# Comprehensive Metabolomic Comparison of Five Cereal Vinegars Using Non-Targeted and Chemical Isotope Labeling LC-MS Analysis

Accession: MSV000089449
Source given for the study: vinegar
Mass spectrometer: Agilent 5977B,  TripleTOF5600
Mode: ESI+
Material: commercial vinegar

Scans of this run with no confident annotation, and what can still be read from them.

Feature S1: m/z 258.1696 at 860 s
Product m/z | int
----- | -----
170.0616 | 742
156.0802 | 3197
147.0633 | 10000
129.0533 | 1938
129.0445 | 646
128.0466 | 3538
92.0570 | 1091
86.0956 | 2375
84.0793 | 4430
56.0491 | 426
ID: Low-mass fragments fit 129.0445 C8H5N2+, 86.0956 C5H12N+. Often a marker: 86.0956 (leucine or isoleucine immonium); isomers are possible. No confident formula. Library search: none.

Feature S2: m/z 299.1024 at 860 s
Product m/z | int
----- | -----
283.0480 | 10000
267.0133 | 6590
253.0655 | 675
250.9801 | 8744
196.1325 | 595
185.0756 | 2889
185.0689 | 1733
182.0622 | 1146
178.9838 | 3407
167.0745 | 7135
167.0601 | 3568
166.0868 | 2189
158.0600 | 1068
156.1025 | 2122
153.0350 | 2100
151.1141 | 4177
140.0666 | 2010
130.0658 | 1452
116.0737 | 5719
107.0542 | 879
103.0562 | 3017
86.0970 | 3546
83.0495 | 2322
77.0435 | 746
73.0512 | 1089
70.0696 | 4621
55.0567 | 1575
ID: Precursor loses C5H8O4 to 167.0601. Low-mass fragments fit 156.1025 C8H14NO2+, 130.0658 C9H8N+, 86.0970 C5H12N+. Often a marker: 86.0970 (leucine or isoleucine immonium); isomers are possible. No confident formula. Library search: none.

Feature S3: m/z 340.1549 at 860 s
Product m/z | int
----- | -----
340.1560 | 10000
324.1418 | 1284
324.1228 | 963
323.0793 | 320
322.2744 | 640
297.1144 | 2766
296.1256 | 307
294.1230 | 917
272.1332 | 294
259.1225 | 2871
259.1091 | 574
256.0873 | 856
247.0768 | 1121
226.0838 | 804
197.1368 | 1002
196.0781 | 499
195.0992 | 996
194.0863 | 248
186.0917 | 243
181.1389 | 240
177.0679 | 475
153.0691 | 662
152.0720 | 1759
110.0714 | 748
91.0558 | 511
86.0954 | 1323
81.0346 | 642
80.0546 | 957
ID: Low-mass fragments fit 86.0954 C5H12N+, 81.0346 C5H5O+. Often a marker: 86.0954 (leucine or isoleucine immonium); isomers are possible. No confident formula. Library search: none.

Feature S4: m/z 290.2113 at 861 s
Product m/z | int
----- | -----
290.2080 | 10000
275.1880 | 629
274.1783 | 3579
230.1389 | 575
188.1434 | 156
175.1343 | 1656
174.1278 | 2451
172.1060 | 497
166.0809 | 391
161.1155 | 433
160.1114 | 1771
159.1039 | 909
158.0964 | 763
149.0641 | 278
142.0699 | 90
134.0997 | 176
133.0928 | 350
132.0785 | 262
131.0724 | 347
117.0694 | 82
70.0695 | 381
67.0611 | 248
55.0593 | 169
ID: Low-mass fragments fit 174.1278 C12H16N+, 158.0964 C11H12N+. No confident formula. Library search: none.

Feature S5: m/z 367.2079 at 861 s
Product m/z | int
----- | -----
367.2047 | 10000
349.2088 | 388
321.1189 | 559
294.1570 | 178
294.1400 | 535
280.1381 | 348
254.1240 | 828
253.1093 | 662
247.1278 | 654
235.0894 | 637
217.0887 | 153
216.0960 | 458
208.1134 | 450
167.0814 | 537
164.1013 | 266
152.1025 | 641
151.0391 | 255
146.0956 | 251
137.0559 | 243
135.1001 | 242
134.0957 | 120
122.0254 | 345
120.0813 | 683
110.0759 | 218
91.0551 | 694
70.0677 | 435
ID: Low-mass fragments fit 120.0813 C8H10N+, 91.0551 C7H7+. Often a marker: 120.0813 (phenylalanine immonium), 91.0551 (benzyl or tropylium); isomers are possible. No confident formula. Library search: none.

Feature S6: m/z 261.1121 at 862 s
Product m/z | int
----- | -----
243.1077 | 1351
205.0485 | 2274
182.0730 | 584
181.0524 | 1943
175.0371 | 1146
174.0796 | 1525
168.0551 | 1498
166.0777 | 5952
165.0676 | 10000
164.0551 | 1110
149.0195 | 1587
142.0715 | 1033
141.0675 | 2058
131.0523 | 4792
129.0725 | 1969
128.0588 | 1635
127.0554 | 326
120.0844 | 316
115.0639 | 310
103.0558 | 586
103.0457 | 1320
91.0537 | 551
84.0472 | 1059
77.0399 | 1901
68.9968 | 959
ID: Tentative composition C15H17O4+. Much of the strong signal is not assigned to this ion.

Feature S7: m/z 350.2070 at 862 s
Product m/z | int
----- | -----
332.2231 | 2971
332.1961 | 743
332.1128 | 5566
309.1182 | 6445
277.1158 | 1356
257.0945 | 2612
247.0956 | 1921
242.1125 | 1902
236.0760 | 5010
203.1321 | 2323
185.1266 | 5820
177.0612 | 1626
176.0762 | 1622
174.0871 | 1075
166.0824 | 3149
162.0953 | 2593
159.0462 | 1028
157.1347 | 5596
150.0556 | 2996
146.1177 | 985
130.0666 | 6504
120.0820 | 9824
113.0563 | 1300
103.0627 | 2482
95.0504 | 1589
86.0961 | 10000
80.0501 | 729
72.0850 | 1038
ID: Ion C18H28N3O4+, likely [M+H]+ of C18H27N3O4; structure open.

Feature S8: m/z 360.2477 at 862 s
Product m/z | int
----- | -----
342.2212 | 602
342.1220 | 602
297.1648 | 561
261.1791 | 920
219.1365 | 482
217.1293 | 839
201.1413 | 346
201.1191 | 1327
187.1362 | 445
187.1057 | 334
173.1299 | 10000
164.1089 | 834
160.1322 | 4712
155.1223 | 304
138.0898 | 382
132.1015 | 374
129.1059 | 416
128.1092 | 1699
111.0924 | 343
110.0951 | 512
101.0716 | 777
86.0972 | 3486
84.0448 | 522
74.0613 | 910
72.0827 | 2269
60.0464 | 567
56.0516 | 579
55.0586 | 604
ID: Low-mass fragments fit 101.0716 C4H9N2O+, 86.0972 C5H12N+, 84.0448 C4H6NO+. Often a marker: 86.0972 (leucine or isoleucine immonium); isomers are possible. No confident formula. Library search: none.

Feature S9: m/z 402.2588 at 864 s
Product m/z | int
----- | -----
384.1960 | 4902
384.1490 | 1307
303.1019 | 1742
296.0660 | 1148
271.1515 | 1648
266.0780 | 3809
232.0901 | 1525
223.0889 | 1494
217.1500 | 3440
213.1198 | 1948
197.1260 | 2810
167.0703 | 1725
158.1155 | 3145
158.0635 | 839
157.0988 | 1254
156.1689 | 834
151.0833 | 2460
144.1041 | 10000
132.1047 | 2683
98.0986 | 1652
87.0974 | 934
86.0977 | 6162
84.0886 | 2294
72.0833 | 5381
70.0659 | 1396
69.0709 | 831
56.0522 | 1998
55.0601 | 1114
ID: Low-mass fragments fit 70.0659 C4H8N+, 69.0709 C5H9+. No confident formula. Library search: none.

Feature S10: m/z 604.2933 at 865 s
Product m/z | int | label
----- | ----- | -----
604.2924 | 10000 | precursor
586.2610 | 107 | 
507.2685 | 99 | 
507.2338 | 1071 | 
489.2194 | 130 | C23H34N2NaO8+
461.2366 | 126 | 
434.1604 | 92 | 
408.1427 | 119 | C18H22N3O8+
394.1563 | 554 | 
376.1679 | 86 | C13H27N3NaO8+
376.1412 | 540 | C19H22NO7+
376.1272 | 86 | C16H18N5O6+
375.1645 | 157 | 
364.2164 | 1036 | C12H31N5NaO6+
361.2321 | 84 | 
345.1945 | 82 | 
281.0777 | 123 | 
267.1743 | 96 | C19H23O+
263.0636 | 417 | 
246.1364 | 115 | 
245.1350 | 379 | 
235.0644 | 192 | C4H12N4NaO6+
219.1510 | 87 | 
217.1369 | 333 | 
197.1328 | 83 | C15H17+
154.0843 | 110 | C6H13NNaO2+
120.0748 | 73 | 
70.0682 | 202 | 
ID: Ion C27H43N5NaO9+, likely [M+Na]+ of C27H43N5O9; structure open. This ion alone may not settle the call. (p = 0.82)

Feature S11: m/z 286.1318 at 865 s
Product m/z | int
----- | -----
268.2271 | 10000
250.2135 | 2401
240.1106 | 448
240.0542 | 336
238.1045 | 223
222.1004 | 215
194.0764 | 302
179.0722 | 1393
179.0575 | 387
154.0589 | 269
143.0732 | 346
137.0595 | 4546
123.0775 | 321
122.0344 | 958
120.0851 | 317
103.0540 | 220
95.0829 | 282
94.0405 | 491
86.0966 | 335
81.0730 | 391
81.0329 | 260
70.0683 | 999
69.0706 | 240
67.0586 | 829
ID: Tentative composition C17H17N3Na+. This ion alone may not settle the call. Much of the strong signal is not assigned to this ion.

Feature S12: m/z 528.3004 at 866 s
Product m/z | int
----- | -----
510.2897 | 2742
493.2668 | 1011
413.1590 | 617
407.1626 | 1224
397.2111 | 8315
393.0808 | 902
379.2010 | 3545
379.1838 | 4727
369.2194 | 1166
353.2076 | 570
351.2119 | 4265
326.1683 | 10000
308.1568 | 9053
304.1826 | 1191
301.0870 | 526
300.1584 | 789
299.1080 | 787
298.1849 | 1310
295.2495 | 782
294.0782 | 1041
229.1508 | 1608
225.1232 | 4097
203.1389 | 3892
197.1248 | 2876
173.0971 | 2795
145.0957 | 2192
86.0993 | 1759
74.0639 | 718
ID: Precursor loses H2O to 510.2897, H2O + NH3 to 493.2668. No confident formula. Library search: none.

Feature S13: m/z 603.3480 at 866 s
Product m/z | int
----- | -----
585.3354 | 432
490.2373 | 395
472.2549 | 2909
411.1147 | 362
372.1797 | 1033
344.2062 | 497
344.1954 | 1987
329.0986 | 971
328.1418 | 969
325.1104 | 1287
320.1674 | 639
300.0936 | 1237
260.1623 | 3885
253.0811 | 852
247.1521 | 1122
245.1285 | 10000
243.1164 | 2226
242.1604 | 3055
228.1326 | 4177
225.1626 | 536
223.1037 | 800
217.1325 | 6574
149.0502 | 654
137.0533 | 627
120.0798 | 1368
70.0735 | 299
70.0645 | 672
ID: Low-mass fragments fit 70.0645 C4H8N+. No confident formula. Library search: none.

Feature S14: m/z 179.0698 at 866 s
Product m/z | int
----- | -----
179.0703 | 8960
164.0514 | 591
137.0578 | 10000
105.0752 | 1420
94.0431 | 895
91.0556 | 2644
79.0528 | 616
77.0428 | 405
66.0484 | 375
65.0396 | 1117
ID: Ion formula C10H11O3+; adduct and structure open. A better scan would help confirm this.

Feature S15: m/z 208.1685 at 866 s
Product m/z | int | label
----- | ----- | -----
208.1690 | 8081 | precursor
164.1057 | 314 | 
162.0943 | 312 | 
151.1023 | 903 | 
138.0925 | 10000 | C8H12NO+ (loss of C5H10)
134.0947 | 1134 | 
125.9636 | 1099 | 
123.0665 | 2988 | 
122.0595 | 5005 | C7H8NO+ (loss of C6H14)
118.0631 | 532 | 
117.0708 | 795 | 
107.0511 | 507 | 
105.0347 | 251 | 
95.0345 | 239 | 
94.0349 | 1661 | 
92.0569 | 470 | 
84.9585 | 677 | 
77.0416 | 1934 | 
56.9691 | 1108 | 
ID: Ion C13H22NO+, likely [M+H]+ of C13H21NO; structure open. (p = 0.81)

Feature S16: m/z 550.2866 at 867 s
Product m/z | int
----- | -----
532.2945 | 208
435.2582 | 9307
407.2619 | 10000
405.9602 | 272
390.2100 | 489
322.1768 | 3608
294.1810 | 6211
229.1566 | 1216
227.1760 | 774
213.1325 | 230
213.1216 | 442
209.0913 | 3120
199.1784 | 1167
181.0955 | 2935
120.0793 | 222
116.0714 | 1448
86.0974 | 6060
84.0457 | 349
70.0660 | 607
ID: Low-mass fragments fit 116.0714 C5H10NO2+, 86.0974 C5H12N+, 70.0660 C4H8N+. Often a marker: 86.0974 (leucine or isoleucine immonium); isomers are possible. No confident formula. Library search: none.

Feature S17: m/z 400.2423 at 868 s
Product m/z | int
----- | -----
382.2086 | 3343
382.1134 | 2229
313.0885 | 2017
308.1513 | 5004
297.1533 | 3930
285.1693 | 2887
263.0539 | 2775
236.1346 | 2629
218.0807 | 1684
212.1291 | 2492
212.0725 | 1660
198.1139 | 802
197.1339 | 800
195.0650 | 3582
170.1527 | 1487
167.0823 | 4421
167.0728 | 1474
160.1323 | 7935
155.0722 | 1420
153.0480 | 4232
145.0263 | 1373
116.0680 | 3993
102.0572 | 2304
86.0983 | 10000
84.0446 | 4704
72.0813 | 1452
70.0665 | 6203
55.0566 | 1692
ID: Low-mass fragments fit 84.0446 C4H6NO+, 72.0813 C4H10N+. Often a marker: 84.0446 (glutamate or glutamine fragment); isomers are possible. No confident formula. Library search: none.

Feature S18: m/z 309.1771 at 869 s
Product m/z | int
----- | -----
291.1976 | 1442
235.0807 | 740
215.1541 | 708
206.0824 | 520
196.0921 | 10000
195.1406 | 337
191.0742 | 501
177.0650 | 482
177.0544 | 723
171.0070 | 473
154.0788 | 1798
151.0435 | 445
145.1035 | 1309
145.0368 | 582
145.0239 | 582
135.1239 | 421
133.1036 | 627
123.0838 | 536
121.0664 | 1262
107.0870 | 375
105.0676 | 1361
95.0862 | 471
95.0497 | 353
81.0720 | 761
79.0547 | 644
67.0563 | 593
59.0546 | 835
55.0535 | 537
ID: Low-mass fragments fit 79.0547 C6H7+, 55.0535 C4H7+. No confident formula. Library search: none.

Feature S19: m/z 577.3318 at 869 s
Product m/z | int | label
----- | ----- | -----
577.3337 | 10000 | precursor
559.3193 | 226 | 
412.2668 | 1035 | C22H38NO6+
412.2454 | 1473 | C20H34N3O6+
401.2073 | 239 | C22H29N2O5+
389.0858 | 188 | 
384.2560 | 1539 | 
367.2281 | 455 | 
309.1778 | 294 | C11H25N4O6+
301.1239 | 166 | 
299.1703 | 3667 | C13H23N4O4+
296.1852 | 534 | 
279.1681 | 977 | 
271.1761 | 2886 | C12H23N4O3+
254.1465 | 266 | C7H20N5O5+
242.1444 | 390 | C6H20N5O5+
228.1341 | 1920 | C10H18N3O3+
199.1761 | 269 | 
186.0907 | 470 | C12H12NO+
186.0809 | 244 | 
185.1121 | 292 | 
183.1156 | 452 | 
171.1112 | 1118 | 
166.0800 | 185 | 
154.1614 | 178 | 
120.0750 | 209 | 
86.0981 | 936 | 
69.0707 | 149 | C5H9+
ID: Ion C28H45N6O7+, likely [M+H]+ of C28H44N6O7; structure open. (p = 0.79)
